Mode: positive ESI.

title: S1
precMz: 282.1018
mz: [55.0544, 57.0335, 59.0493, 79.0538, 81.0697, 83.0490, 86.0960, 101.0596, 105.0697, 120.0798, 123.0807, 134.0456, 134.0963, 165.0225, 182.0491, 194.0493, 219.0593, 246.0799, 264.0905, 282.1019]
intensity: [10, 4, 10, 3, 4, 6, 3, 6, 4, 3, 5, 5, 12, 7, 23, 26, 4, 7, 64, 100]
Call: Ion C11H16N5O2S+, likely [M+H]+ of C11H15N5O2S; structure open. Confidence 0.80. RT 254 s.
Fragment ions: 55.0544 C4H7+; 57.0335 C3H5O+; 59.0493 C3H7O+; 79.0538 C6H7+; 81.0697 C6H9+; 83.0490 C5H7O+; 86.0960 C5H12N+; 101.0596 C5H9O2+; 105.0697 C8H9+; 120.0798 C8H10N+; 123.0807 C8H11O+; 134.0456 C5H4N5+; 134.0963 C9H12N+; 165.0225 C6H5N4S+; 182.0491 C6H8N5S+; 194.0493 C7H8N5S+; 246.0799 C11H12N5S+; 264.0905 C11H14N5OS+; 282.1019 C11H16N5O2S+ precursor
Structure candidates for C11H15N5O2S [M+H]+, most likely first: 7% CSc1nc(NCCC(C)C(=O)O)c2[nH]cnc2n1 (in silico); 5% CSc1nc(NCC=C(CO)CO)c2[nH]cnc2n1 (in silico); 3% CSc1nc(NCC2OC2(C)CO)c2[nH]cnc2n1 (in silico); 85% none of these

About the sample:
Organism: Mus musculus
MS platform: Q Exactive
Extract: 70% methanol
Material: feces
Genotype: heterozygous Baat knockout
Dataset: BAAT knockout mouse metabolome
